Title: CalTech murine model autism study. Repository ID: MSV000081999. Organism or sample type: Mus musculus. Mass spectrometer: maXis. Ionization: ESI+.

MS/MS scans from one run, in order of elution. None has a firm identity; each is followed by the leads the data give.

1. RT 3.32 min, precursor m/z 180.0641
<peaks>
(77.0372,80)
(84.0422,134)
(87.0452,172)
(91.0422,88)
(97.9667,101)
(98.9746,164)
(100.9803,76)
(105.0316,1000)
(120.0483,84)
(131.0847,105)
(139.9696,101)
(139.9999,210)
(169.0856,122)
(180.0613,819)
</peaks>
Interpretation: Precursor loses C2H5NO2 to 105.0316. By mass alone: 77.0372 C6H5+.

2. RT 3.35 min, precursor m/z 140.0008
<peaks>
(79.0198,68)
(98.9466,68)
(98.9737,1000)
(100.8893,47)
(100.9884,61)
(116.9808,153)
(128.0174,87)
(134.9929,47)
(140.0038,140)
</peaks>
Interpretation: Likely inorganic or metal-containing ion. Confidence 0.80.

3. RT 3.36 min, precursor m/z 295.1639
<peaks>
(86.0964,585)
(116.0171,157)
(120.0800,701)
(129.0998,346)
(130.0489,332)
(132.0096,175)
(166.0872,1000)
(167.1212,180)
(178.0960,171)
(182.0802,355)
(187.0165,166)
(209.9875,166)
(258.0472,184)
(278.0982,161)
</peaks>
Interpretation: Ion formula probably C15H23N2O4+. A better scan would help confirm this.

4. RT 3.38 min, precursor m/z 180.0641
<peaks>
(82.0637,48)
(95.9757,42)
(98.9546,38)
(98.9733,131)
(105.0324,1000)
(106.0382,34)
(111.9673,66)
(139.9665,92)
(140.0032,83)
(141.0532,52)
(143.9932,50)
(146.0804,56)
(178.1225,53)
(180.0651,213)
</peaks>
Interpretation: Precursor loses C2H5NO2 to 105.0324. The ion is C9H10NO3+. A better scan would help confirm this. Confidence 0.97.

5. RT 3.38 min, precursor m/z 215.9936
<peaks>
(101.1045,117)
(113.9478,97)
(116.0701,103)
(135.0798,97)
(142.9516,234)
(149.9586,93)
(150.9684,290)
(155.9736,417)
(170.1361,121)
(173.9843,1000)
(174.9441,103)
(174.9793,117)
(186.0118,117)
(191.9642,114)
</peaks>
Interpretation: Likely inorganic or metal-containing ion. A better scan would help confirm this. Confidence 0.67.

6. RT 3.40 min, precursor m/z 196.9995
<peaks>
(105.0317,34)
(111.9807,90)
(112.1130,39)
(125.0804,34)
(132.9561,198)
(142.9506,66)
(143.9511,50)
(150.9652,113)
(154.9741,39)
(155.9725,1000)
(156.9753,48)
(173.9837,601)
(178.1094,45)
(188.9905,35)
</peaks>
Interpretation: Likely inorganic or metal-containing ion. Confidence 0.80.

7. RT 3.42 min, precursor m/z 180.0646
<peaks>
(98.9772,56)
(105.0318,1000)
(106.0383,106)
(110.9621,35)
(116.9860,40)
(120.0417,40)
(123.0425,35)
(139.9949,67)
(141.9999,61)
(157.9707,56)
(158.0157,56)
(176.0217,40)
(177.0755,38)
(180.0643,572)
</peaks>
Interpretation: Precursor loses C2H5NO2 to 105.0318. The ion is C9H10NO3+. A better scan would help confirm this. Confidence 0.97.

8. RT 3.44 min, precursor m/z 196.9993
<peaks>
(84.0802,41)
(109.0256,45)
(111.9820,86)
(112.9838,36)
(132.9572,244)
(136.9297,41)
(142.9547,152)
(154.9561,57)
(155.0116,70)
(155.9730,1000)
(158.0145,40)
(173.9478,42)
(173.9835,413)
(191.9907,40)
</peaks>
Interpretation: Likely inorganic or metal-containing ion. Confidence 0.80.

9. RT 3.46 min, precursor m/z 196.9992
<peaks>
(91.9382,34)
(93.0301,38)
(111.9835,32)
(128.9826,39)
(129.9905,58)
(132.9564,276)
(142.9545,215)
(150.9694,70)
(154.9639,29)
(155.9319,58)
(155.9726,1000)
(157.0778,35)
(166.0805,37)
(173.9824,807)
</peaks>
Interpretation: Likely inorganic or metal-containing ion. Confidence 0.80.

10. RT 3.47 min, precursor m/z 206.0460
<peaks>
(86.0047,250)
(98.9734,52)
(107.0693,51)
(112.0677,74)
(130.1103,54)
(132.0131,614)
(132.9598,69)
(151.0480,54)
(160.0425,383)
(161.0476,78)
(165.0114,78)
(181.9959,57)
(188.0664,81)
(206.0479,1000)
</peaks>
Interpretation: By mass alone: 107.0693 C4H11O3+.

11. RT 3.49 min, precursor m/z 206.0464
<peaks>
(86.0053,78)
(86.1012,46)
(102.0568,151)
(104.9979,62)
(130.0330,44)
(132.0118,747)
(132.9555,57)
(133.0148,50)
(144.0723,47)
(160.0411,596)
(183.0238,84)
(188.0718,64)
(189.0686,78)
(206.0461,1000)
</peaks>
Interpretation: Precursor loses CH2O2 to 160.0411. Ion formula probably C7H12NO4S+. A better scan would help confirm this.

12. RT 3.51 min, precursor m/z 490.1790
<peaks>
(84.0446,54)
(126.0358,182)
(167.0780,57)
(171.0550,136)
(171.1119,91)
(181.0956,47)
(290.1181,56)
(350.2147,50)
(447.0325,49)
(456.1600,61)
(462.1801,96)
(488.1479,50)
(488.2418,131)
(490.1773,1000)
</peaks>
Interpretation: Precursor loses CO to 462.1801. By mass alone: 84.0446 C4H6NO+. Often a marker: 84.0446 (glutamate or glutamine fragment); isomers are possible.

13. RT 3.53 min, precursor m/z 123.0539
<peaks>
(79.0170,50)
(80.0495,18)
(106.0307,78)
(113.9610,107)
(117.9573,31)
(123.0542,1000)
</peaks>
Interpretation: Likely inorganic or metal-containing ion. A better scan would help confirm this. Confidence 0.75.

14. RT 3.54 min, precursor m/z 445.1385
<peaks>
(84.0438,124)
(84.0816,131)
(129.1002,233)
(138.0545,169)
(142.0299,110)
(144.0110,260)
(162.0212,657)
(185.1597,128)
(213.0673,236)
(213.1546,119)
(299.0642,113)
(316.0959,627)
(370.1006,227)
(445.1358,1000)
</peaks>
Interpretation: Precursor loses C5H7NO3 to 316.0959. Ion C17H25N4O8S+, likely [M+H]+ of C17H24N4O8S; structure open. A better scan would help confirm this. Confidence 0.75.
Structure candidates for C17H24N4O8S [M+H]+, most likely first: NC(CCC(=O)NC(CSCCCN1C(=O)C=CC1=O)C(=O)NCC(=O)O)C(=O)O (in silico): 11%; none of these: 89%

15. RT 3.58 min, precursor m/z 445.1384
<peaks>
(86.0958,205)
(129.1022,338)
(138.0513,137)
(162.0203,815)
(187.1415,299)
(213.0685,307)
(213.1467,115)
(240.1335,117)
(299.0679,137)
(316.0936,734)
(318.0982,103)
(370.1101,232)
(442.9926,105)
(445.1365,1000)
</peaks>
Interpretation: Precursor loses C5H7NO3 to 316.0936. Ion formula probably C17H25N4O8S+. A better scan would help confirm this. Confidence 0.70.
Structure candidates for C17H24N4O8S [M+H]+, most likely first: NC(CCC(=O)NC(CSCCCN1C(=O)C=CC1=O)C(=O)NCC(=O)O)C(=O)O (in silico): 10%; none of these: 90%

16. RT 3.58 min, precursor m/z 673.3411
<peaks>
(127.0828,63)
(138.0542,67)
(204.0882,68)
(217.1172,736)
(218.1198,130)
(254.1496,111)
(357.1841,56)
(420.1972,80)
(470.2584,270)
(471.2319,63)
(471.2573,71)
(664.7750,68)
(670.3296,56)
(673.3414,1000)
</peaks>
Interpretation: Precursor loses C8H13NO5 to 470.2584. By mass alone: 138.0542 C7H8NO2+.

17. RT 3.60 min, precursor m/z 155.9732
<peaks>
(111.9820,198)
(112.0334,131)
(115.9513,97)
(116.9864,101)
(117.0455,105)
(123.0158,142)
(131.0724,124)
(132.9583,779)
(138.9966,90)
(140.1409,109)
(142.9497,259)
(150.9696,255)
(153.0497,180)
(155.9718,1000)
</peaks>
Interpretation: Likely inorganic or metal-containing ion. A better scan would help confirm this. Confidence 0.78.

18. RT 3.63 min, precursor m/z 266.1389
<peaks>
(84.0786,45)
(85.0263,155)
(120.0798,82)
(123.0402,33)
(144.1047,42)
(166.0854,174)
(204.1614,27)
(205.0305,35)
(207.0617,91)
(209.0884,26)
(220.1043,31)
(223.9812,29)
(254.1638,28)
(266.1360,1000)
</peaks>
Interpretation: Precursor loses C6H10O4 to 120.0798. Ion formula probably C14H20NO4+.

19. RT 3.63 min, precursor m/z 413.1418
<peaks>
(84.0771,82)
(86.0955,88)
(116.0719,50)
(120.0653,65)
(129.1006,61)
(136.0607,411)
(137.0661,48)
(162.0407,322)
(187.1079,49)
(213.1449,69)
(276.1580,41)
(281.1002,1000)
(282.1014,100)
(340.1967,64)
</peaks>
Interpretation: Precursor loses C5H8O4 to 281.1002. [M+H]+ of C15H20N6O8; best candidate, uncertain: N6-Threonylcarbamoyladenosine, CC(O)C(NC(=O)Nc1ncnc2c1ncn2C1OC(CO)C(O)C1O)C(=O)O. Confidence 0.53.
Structure candidates for C15H20N6O8 [M+H]+, most likely first: N6-Threonylcarbamoyladenosine, CC(O)C(NC(=O)Nc1ncnc2c1ncn2C1OC(CO)C(O)C1O)C(=O)O: 53%; CC(O)C(NC(=O)N(c1ncnc2nc[nH]c12)C1OC(CO)C(O)C1O)C(=O)O: 5%; CC(O)C(NC(=O)Nc1ncnc2nc[nH]c12)C(=O)OC1OC(CO)C(O)C1O: 3%; none of these: 39%

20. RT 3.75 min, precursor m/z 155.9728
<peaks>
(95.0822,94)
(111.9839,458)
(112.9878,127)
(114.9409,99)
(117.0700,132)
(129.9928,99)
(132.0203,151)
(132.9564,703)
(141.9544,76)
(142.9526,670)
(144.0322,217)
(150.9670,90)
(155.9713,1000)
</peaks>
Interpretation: Likely inorganic or metal-containing ion. Confidence 0.80.

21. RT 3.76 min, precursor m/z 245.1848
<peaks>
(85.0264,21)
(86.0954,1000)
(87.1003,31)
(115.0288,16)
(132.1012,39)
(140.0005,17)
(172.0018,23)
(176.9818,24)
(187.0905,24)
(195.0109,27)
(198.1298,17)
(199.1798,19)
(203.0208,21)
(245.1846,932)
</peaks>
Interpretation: Ion C12H25N2O3+, likely [M+H]+ of C12H24N2O3; structure open. A better scan would help confirm this. Confidence 0.84.
Structure candidates for C12H24N2O3 [M+H]+, most likely first: Leucylleucine, CC(C)CC(N)C(=O)NC(CC(C)C)C(=O)O: 7%; H-Leu-Ile-OH, CCC(C)C(NC(=O)C(N)CC(C)C)C(=O)O: 5%; none of these: 88%

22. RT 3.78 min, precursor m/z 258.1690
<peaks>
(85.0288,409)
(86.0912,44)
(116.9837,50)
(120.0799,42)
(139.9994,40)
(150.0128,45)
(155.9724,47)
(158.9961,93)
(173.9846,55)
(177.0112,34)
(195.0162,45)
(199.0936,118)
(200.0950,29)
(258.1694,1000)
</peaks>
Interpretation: Precursor loses C3H9N to 199.0936. Ion C13H24NO4+, likely [M+H]+ of C13H23NO4; structure open. Confidence 0.82.

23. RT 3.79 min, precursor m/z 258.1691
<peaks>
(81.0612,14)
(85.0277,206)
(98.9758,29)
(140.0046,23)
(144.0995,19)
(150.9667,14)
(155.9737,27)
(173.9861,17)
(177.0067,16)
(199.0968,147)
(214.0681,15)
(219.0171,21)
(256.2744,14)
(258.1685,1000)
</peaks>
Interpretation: Ion formula probably C13H24NO4+.

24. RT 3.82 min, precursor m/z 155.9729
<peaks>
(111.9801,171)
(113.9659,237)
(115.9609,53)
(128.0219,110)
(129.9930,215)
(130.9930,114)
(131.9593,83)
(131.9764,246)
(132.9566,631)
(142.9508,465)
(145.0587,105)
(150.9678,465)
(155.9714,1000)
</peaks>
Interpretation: Likely inorganic or metal-containing ion. Confidence 0.80.

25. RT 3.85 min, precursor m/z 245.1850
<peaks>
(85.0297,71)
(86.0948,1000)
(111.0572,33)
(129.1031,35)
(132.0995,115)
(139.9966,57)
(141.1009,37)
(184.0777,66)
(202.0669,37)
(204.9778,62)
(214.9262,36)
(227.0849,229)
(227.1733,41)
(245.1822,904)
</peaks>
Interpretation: Ion C12H25N2O3+, likely [M+H]+ of C12H24N2O3; structure open. Likely class: Carboxylic acids and derivatives. A better scan would help confirm this. Confidence 0.85.
Structure candidates for C12H24N2O3 [M+H]+, most likely first: Leucylleucine, CC(C)CC(N)C(=O)NC(CC(C)C)C(=O)O: 21%; H-Leu-Ile-OH, CCC(C)C(NC(=O)C(N)CC(C)C)C(=O)O: 9%; none of these: 70%

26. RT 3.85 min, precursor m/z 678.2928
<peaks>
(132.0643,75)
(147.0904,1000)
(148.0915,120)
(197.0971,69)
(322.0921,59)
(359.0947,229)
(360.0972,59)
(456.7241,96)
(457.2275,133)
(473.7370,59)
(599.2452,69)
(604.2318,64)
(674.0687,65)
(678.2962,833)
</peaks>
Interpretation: By mass alone: 147.0904 C9H11N2+, 132.0643 C5H10NO3+.

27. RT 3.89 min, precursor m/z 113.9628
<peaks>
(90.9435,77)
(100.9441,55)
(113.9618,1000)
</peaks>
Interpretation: Likely inorganic or metal-containing ion. A better scan would help confirm this. Confidence 0.72.

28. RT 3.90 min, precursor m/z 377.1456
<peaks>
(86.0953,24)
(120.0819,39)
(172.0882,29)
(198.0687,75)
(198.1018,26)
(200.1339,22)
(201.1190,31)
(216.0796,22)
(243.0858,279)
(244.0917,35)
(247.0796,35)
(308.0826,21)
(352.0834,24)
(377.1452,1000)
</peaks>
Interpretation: [M+H]+ of C17H20N4O6; best candidate, uncertain: Riboflavin, Cc1cc2nc3c(=O)[nH]c(=O)nc-3n(CC(O)C(O)C(O)CO)c2cc1C. Likely class: Pteridines and derivatives. Confidence 0.58.
Structure candidates for C17H20N4O6 [M+H]+, most likely first: Riboflavin, Cc1cc2nc3c(=O)[nH]c(=O)nc-3n(CC(O)C(O)C(O)CO)c2cc1C: 58%; Cc1ccc2c(nc3c(=O)[nH]c(=O)nc-3n2CC(O)C(O)C(O)CO)c1C: 8%; Cc1cc2nc3[nH]c(=O)n(CC(O)C(O)C(O)CO)c(=O)c3nc2cc1C: 3%; none of these: 31%

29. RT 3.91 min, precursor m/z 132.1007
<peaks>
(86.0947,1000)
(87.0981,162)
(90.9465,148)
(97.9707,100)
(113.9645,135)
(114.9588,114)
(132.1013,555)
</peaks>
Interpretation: Precursor loses CH2O2 to 86.0947. Ion C6H14NO2+, likely [M+H]+ of C6H13NO2; structure open. A better scan would help confirm this. Confidence 0.82.
Structure candidates for C6H13NO2 [M+H]+, most likely first: Leucine, CC(C)CC(N)C(=O)O: 21%; Isoleucine, CCC(C)C(N)C(=O)O: 3%; none of these: 76%
